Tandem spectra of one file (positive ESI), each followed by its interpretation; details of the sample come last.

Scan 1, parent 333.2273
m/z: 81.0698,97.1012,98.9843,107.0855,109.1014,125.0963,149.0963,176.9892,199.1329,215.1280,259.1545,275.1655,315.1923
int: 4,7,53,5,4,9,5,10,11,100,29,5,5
annotation: C6H9+,C7H13+,-,C8H11+,C8H13+,C8H13O+,C10H13O+,-,C11H19O3+,C11H19O4+,C13H23O5+ loss of C4H10O,-,-
Result: Ion C17H33O6+, likely [M+H]+ of C17H32O6; structure open. (p = 0.75). Observed at 572 s.
Chance of each structure for C17H32O6 [M+H]+: 9-[2-(2-butoxyethoxy)ethoxy]-9-oxononanoic acid, CCCCOCCOCCOC(=O)CCCCCCCC(=O)O, p=10%; other, p=90%

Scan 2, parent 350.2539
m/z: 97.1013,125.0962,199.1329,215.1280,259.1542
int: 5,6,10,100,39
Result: Composition C17H36NO6+; not identified further. Some main peaks are unassigned, so the spectrum may be mixed. Observed at 572 s.

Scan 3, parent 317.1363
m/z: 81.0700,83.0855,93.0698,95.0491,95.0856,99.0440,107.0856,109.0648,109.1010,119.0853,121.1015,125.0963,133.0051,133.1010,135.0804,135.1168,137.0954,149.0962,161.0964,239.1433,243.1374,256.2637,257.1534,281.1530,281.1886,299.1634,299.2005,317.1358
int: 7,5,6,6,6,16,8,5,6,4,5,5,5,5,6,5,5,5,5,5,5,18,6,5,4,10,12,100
annotation: C6H9+,C6H11+,C7H9+,C6H7O+,C7H11+,C5H7O2+,C8H11+,C7H9O+,C8H13+,C9H11+,C9H13+,C8H13O+,-,C10H13+,C9H11O+,C10H15+,C9H13O+,C10H13O+,C11H13O+,-,C16H19O2+ loss of H3NaO3,-,-,-,-,-,-,C16H22NaO5+ precursor
Result: Ion C16H22NaO5+, likely [M+Na]+ of C16H22O5; structure open. (p = 0.88). Observed at 559 s.

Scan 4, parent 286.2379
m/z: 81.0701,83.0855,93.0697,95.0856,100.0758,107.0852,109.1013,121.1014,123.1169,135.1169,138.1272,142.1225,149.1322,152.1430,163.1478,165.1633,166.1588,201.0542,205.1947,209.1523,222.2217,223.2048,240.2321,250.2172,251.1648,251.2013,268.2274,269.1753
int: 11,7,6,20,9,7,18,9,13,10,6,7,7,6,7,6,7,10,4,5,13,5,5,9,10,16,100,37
annotation: C6H9+,C6H11+,C7H9+,C7H11+,C5H10NO+,C8H11+,C8H13+,C9H13+,C9H15+,C10H15+,C9H16N+,C8H16NO+,C11H17+,C10H18N+,-,C12H21+,C11H20N+,-,C15H25+ loss of CH7NO3,-,C15H28N+ loss of CH2O2 + H2O,-,C15H30NO+ loss of CH2O2,C16H28NO+ loss of 2 H2O,-,C16H27O2+ loss of H2O + NH3,C16H30NO2+ loss of H2O,-
Result: [M+H]+ of C16H31NO3; a weak lead is Gly-C14:0, CCCCCCCCCCCCCC(=O)NCC(=O)O or something close to it. (p = 0.51). Observed at 569 s.

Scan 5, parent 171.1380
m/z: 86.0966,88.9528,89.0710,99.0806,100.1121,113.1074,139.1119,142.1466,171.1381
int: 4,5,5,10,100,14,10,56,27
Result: Ion C10H19O2+, likely [M+H]+ of C10H18O2; structure open. Some main peaks are unassigned, so the spectrum may be mixed. Observed at 556 s.

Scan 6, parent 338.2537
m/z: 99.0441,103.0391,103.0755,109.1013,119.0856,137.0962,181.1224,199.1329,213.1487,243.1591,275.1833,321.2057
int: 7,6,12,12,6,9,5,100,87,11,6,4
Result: Ion C16H36NO6+, likely [M+NH4]+ of C16H32O6; structure open. Some main peaks are unassigned, so the spectrum may be mixed. Observed at 567 s.

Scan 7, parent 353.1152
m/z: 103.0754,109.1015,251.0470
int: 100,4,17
annotation: C5H11O2+,C8H13+,C12H12O4P+
Result: Ion C17H22O6P+, likely [M+H]+ of C17H21O6P; structure open. (p = 0.74). Observed at 557 s.
Chance of each structure for C17H21O6P [M+H]+: COCCOCCOP(=O)(Oc1ccccc1)Oc1ccccc1 (in silico), p=18%; other, p=82%

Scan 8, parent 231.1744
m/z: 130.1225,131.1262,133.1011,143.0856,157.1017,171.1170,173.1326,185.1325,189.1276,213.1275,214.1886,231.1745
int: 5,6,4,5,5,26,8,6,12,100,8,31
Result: Best ion formula, uncertain: C16H23O+. Observed at 576 s.

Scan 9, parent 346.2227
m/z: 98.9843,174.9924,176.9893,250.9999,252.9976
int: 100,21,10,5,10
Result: Composition C17H32NO6+; not identified further. A better scan would help confirm this. Some main peaks are unassigned, so the spectrum may be mixed. Observed at 564 s.

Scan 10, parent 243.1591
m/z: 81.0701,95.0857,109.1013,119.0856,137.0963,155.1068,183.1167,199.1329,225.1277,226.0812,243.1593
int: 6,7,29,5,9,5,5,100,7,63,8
annotation: C6H9+,C7H11+,C8H13+,C9H11+,C9H13O+,C9H15O2+ loss of C4H8O2,-,C11H19O3+ loss of C2H4O,-,-,C13H23O4+ precursor
Result: Best ion formula, uncertain: C13H23O4+. (p = 0.85). Observed at 562 s.

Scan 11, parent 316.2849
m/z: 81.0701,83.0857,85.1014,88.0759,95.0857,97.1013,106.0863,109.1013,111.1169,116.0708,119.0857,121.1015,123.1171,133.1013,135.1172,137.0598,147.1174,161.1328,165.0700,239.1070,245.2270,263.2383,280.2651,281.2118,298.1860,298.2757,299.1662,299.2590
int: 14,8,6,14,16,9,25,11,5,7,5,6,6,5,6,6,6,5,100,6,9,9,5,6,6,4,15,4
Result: Composition C18H38NO3+; not identified further. Observed at 576 s.

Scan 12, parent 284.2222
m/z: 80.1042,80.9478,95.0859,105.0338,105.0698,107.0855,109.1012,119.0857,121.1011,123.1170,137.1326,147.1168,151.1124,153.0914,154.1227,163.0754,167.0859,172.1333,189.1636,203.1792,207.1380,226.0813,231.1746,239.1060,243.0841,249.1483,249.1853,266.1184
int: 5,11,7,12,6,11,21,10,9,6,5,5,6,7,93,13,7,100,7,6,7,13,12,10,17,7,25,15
annotation: -,-,C7H11+,C7H5O+,C8H9+,C8H11+,C8H13+,C9H11+,C9H13+,C9H15+,C10H17+,C11H15+,C10H15O+,C9H13O2+,C9H16NO+,-,-,C9H18NO2+,C14H21+ loss of C2H9NO3,C15H23+ loss of CH7NO3,C13H19O2+ loss of C3H11NO,-,C16H23O+ loss of 2 H2O + NH3,-,-,-,C16H25O2+ loss of H2O + NH3,-
Result: Ion C16H30NO3+, likely [M+H]+ of C16H29NO3; structure open. (p = 0.73). Observed at 551 s.

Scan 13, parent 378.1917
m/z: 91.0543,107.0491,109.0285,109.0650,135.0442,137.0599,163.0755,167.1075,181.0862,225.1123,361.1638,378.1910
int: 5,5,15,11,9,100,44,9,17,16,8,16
annotation: C7H7+,C7H7O+,C6H5O2+,C7H9O+,C8H7O2+,C8H9O2+,C10H11O2+,C10H15O2+,C10H13O3+,C12H17O4+,-,C20H28NO6+ precursor
Result: Tentatively Dibenzo-18-crown-6, c1ccc2c(c1)OCCOCCOc1ccccc1OCCOCCO2 (C20H24O6, [M+NH4]+). (p = 0.68). Observed at 559 s.
Chance of each structure for C20H24O6 [M+NH4]+: Dibenzo-18-crown-6, c1ccc2c(c1)OCCOCCOc1ccccc1OCCOCCO2, p=68%; c1ccc2c(c1)OCCOCCOCCOc1ccccc1OCCO2, p=7%; other, p=25%

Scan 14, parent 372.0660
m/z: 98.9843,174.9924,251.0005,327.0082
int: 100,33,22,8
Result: No confident match or formula. Observed at 566 s.

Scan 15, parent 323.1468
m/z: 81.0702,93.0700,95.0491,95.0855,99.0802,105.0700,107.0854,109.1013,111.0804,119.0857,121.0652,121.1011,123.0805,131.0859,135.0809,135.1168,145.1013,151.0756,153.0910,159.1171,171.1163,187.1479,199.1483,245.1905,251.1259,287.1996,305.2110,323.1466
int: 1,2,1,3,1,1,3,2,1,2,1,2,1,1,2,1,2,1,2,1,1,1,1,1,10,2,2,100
annotation: C6H9+,C7H9+,C6H7O+,C7H11+,C6H11O+,C8H9+,C8H11+,C8H13+,C7H11O+,C9H11+,C8H9O+,C9H13+,C8H11O+,C10H11+,C9H11O+,C10H15+,C11H13+,C9H11O2+,C9H13O2+,C12H15+,C13H15+,C14H19+,-,-,C12H20NaO4+ loss of C3H4O2,-,-,C15H24NaO6+ precursor
Result: Best ion formula, uncertain: C15H24NaO6+. (p = 0.85). Observed at 564 s.

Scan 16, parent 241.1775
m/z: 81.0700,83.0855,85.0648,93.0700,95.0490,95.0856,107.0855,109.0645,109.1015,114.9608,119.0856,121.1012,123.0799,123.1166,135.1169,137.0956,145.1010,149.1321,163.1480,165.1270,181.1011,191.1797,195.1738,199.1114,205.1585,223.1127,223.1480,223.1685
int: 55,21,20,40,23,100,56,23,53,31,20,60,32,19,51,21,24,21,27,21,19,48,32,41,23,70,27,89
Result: Composition C12H26NaO3+; not identified further. Another ion of the same compound would help confirm this. Observed at 574 s.

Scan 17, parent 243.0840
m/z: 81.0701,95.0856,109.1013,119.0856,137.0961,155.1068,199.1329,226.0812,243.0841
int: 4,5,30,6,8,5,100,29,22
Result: Composition C15H15OS+; not identified further. A better scan would help confirm this. Some main peaks are unassigned, so the spectrum may be mixed. Observed at 561 s.

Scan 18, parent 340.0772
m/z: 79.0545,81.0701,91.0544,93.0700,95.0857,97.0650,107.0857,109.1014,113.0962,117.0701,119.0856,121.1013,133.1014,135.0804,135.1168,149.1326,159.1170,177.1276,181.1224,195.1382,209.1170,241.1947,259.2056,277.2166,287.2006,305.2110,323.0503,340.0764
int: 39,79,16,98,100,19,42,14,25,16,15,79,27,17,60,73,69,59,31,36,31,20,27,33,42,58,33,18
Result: Losses from the precursor: NH3 to 323.0503. By mass alone: 135.1168 C10H15+, 135.0804 C9H11O+, 133.1014 C10H13+, 121.1013 C9H13+, 119.0856 C9H11+, 117.0701 C9H9+, 113.0962 C7H13O+, 109.1014 C8H13+, 107.0857 C8H11+, 97.0650 C6H9O+, 95.0857 C7H11+, 93.0700 C7H9+, 91.0544 C7H7+, 81.0701 C6H9+, 79.0545 C6H7+. Often a marker: 91.0544 (benzyl or tropylium); isomers are possible. Candidate ion formulas, none certain: C16H19ClNO3S+ (score 0.34, explains 82%). Observed at 554 s.

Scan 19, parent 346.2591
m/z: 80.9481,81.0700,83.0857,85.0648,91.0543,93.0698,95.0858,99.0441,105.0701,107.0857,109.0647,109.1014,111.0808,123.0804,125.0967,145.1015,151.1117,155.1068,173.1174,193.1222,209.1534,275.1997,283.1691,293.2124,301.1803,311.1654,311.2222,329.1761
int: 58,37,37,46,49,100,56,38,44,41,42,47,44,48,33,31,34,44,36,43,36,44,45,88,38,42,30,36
annotation: -,C6H9+,C6H11+,C5H9O+,C7H7+,C7H9+,C7H11+,C5H7O2+,C8H9+,C8H11+,C7H9O+,C8H13+,C7H11O+,C8H11O+,C8H13O+,C11H13+,C10H15O+,C9H15O2+,C9H17O3+,-,-,-,-,-,-,-,C18H31O4+ loss of H2O + NH3,-
Result: Best ion formula, uncertain: C18H36NO5+. (p = 0.55). Observed at 560 s.

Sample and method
Source given for the study: environmental samples
Instrument: Q Exactive
Sample: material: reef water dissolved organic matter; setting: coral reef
Data set: Moorea2021 Diel PearlJam Recharge
